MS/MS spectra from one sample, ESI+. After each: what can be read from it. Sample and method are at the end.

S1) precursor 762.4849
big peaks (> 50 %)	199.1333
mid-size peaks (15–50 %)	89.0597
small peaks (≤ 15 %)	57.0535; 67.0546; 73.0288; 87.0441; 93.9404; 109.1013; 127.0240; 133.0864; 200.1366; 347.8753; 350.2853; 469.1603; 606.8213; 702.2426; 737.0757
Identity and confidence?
Tentative composition C35H72NO16+. Retention time: 235 s.
Peak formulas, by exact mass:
  67.0546 C5H7+
  73.0288 C3H5O2+
  87.0441 C4H7O2+
  89.0597 C4H9O2+
  109.1013 C8H13+
  127.0240 C2H7O6+
  133.0864 C6H13O3+
  199.1333 C11H19O3+
  350.2853 C25H36N+

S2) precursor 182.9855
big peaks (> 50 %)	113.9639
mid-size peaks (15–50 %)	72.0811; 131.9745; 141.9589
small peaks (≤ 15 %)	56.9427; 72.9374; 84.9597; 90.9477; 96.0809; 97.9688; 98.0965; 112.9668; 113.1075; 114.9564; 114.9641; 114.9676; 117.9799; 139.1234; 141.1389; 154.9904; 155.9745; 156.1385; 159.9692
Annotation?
Likely inorganic or metal-containing ion. Retention time: 239 s.

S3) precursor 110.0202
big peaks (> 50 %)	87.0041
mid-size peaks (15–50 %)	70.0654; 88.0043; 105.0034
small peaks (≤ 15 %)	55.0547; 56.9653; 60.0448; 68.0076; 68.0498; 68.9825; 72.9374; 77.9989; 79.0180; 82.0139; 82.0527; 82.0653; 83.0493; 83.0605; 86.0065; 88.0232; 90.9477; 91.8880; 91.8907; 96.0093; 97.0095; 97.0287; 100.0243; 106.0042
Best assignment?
Likely magnesium adduct ion: MgC2H4N3O+. Retention time: 228 s.

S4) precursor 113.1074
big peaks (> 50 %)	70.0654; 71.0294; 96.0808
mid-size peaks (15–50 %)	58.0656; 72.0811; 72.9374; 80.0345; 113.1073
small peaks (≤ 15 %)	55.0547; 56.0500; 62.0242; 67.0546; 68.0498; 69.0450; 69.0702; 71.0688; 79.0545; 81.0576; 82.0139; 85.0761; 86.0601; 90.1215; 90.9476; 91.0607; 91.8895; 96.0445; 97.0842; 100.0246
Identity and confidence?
Ion C6H13N2+, likely [M+H]+ of C6H12N2; structure open. Retention time: 232 s.
Peak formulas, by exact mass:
  55.0547 C4H7+ loss of C2H6N2
  58.0656 C3H8N+ loss of C3H5N
  68.0498 C4H6N+ loss of C2H7N
  69.0450 C3H5N2+ loss of C3H8
  70.0654 C4H8N+ loss of C2H5N
  72.0811 C4H10N+ loss of C2H3N
  85.0761 C4H9N2+ loss of C2H4
  96.0808 C6H10N+ loss of NH3
  113.1073 C6H13N2+ (precursor)

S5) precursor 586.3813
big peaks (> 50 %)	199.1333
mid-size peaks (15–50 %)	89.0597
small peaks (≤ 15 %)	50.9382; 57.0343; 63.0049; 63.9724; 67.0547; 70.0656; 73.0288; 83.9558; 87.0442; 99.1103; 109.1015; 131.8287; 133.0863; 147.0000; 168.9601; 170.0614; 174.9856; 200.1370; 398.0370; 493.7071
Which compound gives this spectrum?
Ion C27H56NO12+, likely [M+NH4]+ of C27H52O12; structure open. Retention time: 227 s.
Peak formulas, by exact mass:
  73.0288 C3H5O2+
  89.0597 C4H9O2+
  109.1015 C8H13+
  133.0863 C6H13O3+
  199.1333 C11H19O3+

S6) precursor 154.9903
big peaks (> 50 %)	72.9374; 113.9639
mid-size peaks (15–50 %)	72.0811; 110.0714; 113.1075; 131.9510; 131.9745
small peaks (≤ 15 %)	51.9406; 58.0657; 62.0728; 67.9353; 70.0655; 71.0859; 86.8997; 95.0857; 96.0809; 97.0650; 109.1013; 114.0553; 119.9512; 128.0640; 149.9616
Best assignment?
Likely iron adduct ion: FeC4H7N2O+. Retention time: 226 s.

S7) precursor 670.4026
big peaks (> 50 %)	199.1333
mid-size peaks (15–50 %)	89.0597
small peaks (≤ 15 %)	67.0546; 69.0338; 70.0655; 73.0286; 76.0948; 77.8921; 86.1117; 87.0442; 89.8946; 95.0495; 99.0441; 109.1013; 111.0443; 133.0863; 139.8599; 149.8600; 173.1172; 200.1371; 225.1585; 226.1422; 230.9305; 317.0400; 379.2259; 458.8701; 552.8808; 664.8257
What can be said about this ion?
Small ions: 133.0863 C6H13O3+, 111.0443 C6H7O2+, 109.1013 C8H13+, 99.0441 C5H7O2+, 89.0597 C4H9O2+, 87.0442 C4H7O2+, 70.0655 C4H8N+, 67.0546 C5H7+. Commonly read as 89.0597 (polyethylene glycol unit), though other structures fit. No confident formula. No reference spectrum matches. Retention time: 225 s.

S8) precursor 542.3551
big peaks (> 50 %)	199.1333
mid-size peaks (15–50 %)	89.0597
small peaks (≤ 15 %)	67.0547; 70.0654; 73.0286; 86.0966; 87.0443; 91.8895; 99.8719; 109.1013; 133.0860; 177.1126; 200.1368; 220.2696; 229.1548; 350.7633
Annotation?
Ion C25H52NO11+, likely [M+NH4]+ of C25H48O11; structure open. Retention time: 226 s.
Peak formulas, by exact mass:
  73.0286 C3H5O2+
  89.0597 C4H9O2+
  109.1013 C8H13+
  133.0860 C6H13O3+
  199.1333 C11H19O3+

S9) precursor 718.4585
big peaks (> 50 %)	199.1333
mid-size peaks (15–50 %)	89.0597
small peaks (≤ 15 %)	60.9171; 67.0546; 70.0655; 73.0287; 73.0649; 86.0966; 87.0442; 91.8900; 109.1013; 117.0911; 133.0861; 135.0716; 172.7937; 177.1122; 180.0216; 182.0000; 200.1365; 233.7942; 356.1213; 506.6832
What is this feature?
Ion C33H68NO15+, likely [M+NH4]+ of C33H64O15; structure open. Retention time: 231 s.
Peak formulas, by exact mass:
  67.0546 C5H7+
  73.0287 C3H5O2+
  89.0597 C4H9O2+
  109.1013 C8H13+
  133.0861 C6H13O3+
  199.1333 C11H19O3+

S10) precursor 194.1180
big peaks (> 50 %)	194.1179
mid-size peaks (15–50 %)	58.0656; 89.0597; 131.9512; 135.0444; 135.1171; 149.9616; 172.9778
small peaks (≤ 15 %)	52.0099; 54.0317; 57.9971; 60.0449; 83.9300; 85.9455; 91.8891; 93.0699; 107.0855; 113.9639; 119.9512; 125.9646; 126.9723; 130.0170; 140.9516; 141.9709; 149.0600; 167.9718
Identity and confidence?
Ion C11H16NO2+, likely [M+H]+ of C11H15NO2; structure open. A better scan would help confirm this. Retention time: 236 s.
Peak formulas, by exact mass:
  58.0656 C3H8N+
  60.0449 C2H6NO+
  93.0699 C7H9+
  107.0855 C8H11+ loss of C3H5NO2
  135.0444 C8H7O2+ loss of C3H9N
  135.1171 C10H15+ loss of CHNO2
  149.0600 C9H9O2+ loss of C2H7N
  194.1179 C11H16NO2+ (precursor)

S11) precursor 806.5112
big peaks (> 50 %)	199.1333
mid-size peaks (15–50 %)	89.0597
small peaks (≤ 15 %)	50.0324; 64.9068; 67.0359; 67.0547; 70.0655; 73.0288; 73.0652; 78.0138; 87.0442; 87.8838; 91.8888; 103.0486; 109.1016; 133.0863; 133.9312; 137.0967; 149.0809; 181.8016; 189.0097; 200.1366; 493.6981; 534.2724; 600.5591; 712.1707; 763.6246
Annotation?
Small ions: 133.0863 C6H13O3+, 109.1016 C8H13+, 89.0597 C4H9O2+, 87.0442 C4H7O2+, 73.0288 C3H5O2+, 67.0547 C5H7+. Commonly read as 89.0597 (polyethylene glycol unit), though other structures fit. No confident formula. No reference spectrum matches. Retention time: 234 s.

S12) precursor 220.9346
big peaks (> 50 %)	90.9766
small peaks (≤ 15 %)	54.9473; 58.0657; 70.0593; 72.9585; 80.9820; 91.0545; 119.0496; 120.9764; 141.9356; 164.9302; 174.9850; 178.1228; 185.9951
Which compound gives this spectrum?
Likely inorganic or metal-containing ion. Retention time: 237 s.

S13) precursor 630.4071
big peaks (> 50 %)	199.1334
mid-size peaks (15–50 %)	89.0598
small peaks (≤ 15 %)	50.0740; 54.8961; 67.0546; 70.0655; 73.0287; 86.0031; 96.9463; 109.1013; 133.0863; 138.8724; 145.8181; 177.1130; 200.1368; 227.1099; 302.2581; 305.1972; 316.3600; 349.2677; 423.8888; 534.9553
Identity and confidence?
Tentative composition C29H60NO13+. Retention time: 226 s.
Peak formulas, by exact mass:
  67.0546 C5H7+
  73.0287 C3H5O2+
  89.0598 C4H9O2+
  109.1013 C8H13+
  133.0863 C6H13O3+
  199.1334 C11H19O3+

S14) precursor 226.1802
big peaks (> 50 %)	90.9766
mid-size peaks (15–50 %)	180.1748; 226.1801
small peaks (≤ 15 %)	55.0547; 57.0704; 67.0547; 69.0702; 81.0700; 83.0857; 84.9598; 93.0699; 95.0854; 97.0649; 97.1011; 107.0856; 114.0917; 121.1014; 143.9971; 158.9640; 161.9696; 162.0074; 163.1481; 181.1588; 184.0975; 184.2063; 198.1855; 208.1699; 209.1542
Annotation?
Tentative composition C13H24NO2+. Much of the strong signal is not assigned to this ion. Retention time: 229 s.

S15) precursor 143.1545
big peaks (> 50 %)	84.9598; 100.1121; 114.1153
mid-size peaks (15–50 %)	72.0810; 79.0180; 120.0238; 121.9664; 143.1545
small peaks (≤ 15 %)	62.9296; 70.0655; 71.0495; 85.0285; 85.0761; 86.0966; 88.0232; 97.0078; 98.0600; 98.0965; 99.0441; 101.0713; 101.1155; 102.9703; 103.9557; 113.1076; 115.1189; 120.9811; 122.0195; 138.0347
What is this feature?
Ion C8H19N2+, likely [M+H]+ of C8H18N2; structure open. Retention time: 233 s.
Peak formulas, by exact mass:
  72.0810 C4H10N+ loss of C4H9N
  85.0761 C4H9N2+ loss of C4H10
  98.0965 C6H12N+ loss of C2H7N
  100.1121 C6H14N+ loss of C2H5N
  113.1076 C6H13N2+ loss of C2H6
  143.1545 C8H19N2+ (precursor)

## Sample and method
Organism: Lactobacillus reuteri
Instrument: Q Exactive
Preparation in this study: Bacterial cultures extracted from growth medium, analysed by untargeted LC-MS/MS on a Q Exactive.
Run details: strain: G000016825 | Limosilactobacillus reuteri CF48-3A; treatment: no bile acids (control); material: bacterial culture; time: 0 h
Data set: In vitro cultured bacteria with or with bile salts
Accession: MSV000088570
